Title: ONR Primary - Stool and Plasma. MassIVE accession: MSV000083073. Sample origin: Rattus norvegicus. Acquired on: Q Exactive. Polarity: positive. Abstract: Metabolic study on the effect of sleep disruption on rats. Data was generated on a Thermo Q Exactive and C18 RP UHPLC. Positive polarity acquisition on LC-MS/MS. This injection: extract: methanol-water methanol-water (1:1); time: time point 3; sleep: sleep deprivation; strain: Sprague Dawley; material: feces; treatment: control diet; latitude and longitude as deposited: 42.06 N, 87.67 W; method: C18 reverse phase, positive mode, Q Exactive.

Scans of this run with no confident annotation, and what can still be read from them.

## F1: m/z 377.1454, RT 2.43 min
strong (>30%): 243.088 377.146 [C17H21N4O6+ (precursor)]
medium (5-30%): 86.097 [C5H12N+] 172.087 [C10H10N3+] 69.034 [C4H5O+] 216.076 [C11H10N3O2+] 270.908 84.081 [C5H10N+] 214.764 57.034 [C3H5O+] 106.019 97.949 93.915 295.242
weak (<5%): 53.040 [C4H5+]
Interpretation: Likely Riboflavin, Cc1cc2nc3c(=O)[nH]c(=O)nc-3n(CC(O)C(O)C(O)CO)c2cc1C (C17H20N4O6, [M+H]+). Estimated probability 0.86.
Ranked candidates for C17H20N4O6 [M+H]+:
Riboflavin, Cc1cc2nc3c(=O)[nH]c(=O)nc-3n(CC(O)C(O)C(O)CO)c2cc1C 0.86
something else 0.14

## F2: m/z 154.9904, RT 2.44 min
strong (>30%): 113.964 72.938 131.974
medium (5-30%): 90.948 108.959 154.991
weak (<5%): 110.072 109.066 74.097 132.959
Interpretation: Reads as inorganic or metal-containing ion. Estimated probability 0.80.

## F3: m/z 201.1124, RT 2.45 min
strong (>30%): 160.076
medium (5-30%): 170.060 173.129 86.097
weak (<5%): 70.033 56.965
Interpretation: Best ion formula, uncertain: C10H17O4+. This ion alone may not settle the call. Some main peaks are unassigned, so the spectrum may be mixed.

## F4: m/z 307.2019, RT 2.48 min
strong (>30%): 182.118 [C10H16NO2+] 122.097 [C8H12N+]
medium (5-30%): 247.180 [C15H23N2O+] 164.107 [C10H14NO+] 86.097 [C5H12N+] 307.202 [C17H27N2O3+ (precursor)] 70.066 [C4H8N+] 263.131 63.994
Interpretation: Best ion formula, uncertain: C17H27N2O3+. Estimated probability 0.51.

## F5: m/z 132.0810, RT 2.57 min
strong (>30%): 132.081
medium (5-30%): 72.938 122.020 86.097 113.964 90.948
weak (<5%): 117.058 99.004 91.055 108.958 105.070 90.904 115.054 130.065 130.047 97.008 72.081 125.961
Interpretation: Best ion formula, uncertain: C9H10N+.

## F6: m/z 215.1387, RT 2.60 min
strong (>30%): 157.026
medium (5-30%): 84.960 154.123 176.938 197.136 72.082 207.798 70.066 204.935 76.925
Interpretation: Ion formula C10H19N2O3+; adduct and structure open. This scan alone may not settle the call. Some main peaks are unassigned, so the spectrum may be mixed.

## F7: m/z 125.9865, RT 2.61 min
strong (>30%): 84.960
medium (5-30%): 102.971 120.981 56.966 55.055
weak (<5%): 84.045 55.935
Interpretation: Probably not a sample metabolite as such: calcium adduct ion, CaC3H4NO2+. Estimated probability 0.65.

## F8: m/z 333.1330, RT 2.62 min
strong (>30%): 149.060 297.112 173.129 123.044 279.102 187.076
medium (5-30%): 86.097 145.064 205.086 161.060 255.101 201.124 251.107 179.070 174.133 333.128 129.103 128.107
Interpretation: Precursor loses 2 H2O to 297.112, 3 H2O to 279.102, C6H10O4 to 187.076. Fragments with one fitting formula: 173.129 C8H17N2O2+, 129.103 C6H13N2O+, 128.107 C7H14NO+, 123.044 C7H7O2+, 86.097 C5H12N+.

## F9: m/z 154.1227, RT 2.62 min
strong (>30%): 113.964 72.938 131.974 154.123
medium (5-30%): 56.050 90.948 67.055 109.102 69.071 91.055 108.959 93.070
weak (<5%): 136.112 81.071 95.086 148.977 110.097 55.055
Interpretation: Ion formula C9H16NO+; adduct and structure open. Some main peaks are unassigned, so the spectrum may be mixed.

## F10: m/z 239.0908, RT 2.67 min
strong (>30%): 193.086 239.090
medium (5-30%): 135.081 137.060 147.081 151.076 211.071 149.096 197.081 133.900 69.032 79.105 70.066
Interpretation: Precursor loses CH2O2 to 193.086. Fragments with one fitting formula: 151.076 C9H11O2+, 149.096 C10H13O+, 137.060 C8H9O2+, 135.081 C9H11O+.

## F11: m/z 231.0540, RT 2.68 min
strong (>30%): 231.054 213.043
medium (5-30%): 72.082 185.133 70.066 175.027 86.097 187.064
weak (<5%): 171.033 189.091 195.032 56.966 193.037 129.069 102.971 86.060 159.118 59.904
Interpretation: Reads as metal adduct ion. This scan alone may not settle the call. Estimated probability 0.93.

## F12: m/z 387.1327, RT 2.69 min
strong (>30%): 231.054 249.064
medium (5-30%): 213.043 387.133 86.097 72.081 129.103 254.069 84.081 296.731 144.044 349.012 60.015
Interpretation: Fragments with one fitting formula: 129.103 C6H13N2O+, 86.097 C5H12N+, 84.081 C5H10N+, 72.081 C4H10N+.

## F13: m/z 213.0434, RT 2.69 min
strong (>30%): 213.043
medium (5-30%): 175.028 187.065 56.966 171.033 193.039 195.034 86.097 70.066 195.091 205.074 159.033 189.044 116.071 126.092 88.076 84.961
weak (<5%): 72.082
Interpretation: Probably not a sample metabolite as such: calcium adduct ion, CaC8H13O4+. This scan alone may not settle the call. Estimated probability 0.92.

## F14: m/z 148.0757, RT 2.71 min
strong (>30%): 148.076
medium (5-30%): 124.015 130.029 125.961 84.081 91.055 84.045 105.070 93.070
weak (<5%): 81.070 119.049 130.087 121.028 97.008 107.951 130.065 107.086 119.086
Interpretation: Best ion formula, uncertain: C9H10NO+.

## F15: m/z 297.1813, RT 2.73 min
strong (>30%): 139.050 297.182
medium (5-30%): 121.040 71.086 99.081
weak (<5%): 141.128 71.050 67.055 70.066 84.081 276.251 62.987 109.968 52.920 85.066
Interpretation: Tentative formulas, best first: C15H25N2O4+ (score 0.50, explains 61%). If right, neutral C15H24N2O4, [M+H]+. If C15H25N2O4+: fragments: 141.128 C9H17O+, 139.050 C6H7N2O2+, 121.040 C6H5N2O+, 99.081 C6H11O+, 71.086 C5H11+, 71.050 C4H7O+.

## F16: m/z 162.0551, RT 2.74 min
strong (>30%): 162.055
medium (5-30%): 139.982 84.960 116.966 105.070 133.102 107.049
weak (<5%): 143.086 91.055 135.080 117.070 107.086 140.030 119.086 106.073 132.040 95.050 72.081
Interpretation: Best ion formula, uncertain: C9H8NO2+. This scan alone may not settle the call.

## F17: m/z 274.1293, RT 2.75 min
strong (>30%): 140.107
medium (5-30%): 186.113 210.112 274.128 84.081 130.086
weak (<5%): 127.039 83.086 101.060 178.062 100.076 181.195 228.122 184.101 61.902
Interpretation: Tentative formulas, best first: C12H20NO6+ (score 0.65, explains 76%); C13H24NOS2+ (score 0.30, explains 42%). If right, neutral C12H19NO6, [M+H]+. If C12H20NO6+: fragment formulas: 210.112 C11H16NO3+, 186.113 C9H16NO3+, 140.107 C8H14NO+, 130.086 C6H12NO2+, 127.039 C6H7O3+, 101.060 C5H9O2+, 84.081 C5H10N+, 83.086 C6H11+.

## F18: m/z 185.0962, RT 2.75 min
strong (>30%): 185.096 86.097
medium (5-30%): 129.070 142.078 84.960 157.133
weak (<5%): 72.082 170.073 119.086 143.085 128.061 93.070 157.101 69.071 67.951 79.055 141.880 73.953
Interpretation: Fragments with one fitting formula: 129.070 C10H9+, 119.086 C9H11+, 93.070 C7H9+.

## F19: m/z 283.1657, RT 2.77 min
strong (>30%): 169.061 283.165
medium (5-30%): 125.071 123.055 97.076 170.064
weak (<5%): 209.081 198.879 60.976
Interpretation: Fragments with one fitting formula: 169.061 C7H9N2O3+, 125.071 C6H9N2O+, 123.055 C6H7N2O+, 97.076 C5H9N2+. Tentative formulas, best first: C14H23N2O4+ (score 0.42, explains 73%).

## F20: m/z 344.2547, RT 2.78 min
strong (>30%): 86.097 [C5H12N+] 185.165 [C10H21N2O+] 72.081 [C4H10N+]
medium (5-30%): 213.160 [C11H21N2O2+] 245.186
weak (<5%): 186.168 187.772 106.982 145.149 82.011
Interpretation: [M+H]+ of C17H33N3O4; a weak lead is Val-Leu-Ile, CCC(C)C(NC(=O)C(CC(C)C)NC(=O)C(N)C(C)C)C(=O)O or something close to it. Estimated probability 0.52.
Ranked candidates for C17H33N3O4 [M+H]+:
Val-Ile-Ile, CCC(C)C(NC(=O)C(NC(=O)C(N)C(C)C)C(C)CC)C(=O)O 0.06
Val-Ile-Leu, CCC(C)C(NC(=O)C(N)C(C)C)C(=O)NC(CC(C)C)C(=O)O 0.04
Val-Leu-Ile, CCC(C)C(NC(=O)C(CC(C)C)NC(=O)C(N)C(C)C)C(=O)O 0.03
something else 0.87

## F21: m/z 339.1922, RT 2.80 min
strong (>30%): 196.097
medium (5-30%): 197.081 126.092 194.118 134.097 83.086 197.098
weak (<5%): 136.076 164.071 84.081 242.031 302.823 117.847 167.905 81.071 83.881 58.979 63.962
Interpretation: Fragments with one fitting formula: 134.097 C9H12N+, 126.092 C7H12NO+, 83.086 C6H11+. Tentative formulas, best first: C17H27N2O5+ (score 0.16, explains 68%).

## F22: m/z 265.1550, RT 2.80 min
strong (>30%): 72.082 [C4H10N+]
medium (5-30%): 166.086 [C9H12NO2+] 120.081 [C8H10N+] 55.055 [C4H7+]
weak (<5%): 219.101 221.112 247.133 149.060 230.118 119.143
Interpretation: Likely Valylphenylalanine, CC(C)C(N)C(=O)NC(Cc1ccccc1)C(=O)O or a close isomer (C14H20N2O3, [M+H]+). Estimated probability 0.85.
Ranked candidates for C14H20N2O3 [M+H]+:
Valylphenylalanine, CC(C)C(N)C(=O)NC(Cc1ccccc1)C(=O)O 0.41
something else 0.59

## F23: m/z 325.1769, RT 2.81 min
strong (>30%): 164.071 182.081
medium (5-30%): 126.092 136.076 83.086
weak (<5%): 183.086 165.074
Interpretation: Fragments with one fitting formula: 136.076 C8H10NO+, 126.092 C7H12NO+, 83.086 C6H11+.

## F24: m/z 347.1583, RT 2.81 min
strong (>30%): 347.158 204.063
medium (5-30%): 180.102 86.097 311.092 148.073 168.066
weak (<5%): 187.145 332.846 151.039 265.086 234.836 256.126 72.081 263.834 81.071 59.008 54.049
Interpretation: Fragments with one fitting formula: 168.066 C8H10NO3+, 86.097 C5H12N+, 81.071 C6H9+, 72.081 C4H10N+.

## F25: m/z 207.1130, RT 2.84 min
strong (>30%): 165.102 [C9H13N2O+] 207.116 147.081 [C10H11O+]
medium (5-30%): 81.071 [C6H9+] 161.097 125.096 [C8H13O+] 189.091 109.101 [C8H13+] 149.061 [C9H9O2+] 143.086 189.165 147.118
weak (<5%): 171.082 161.133 133.102 [C10H13+] 112.860 67.055 [C5H7+] 55.957
Interpretation: Likely formula C11H14N2O2 ([M+H]+, ion C11H15N2O2+). Estimated probability 0.78.
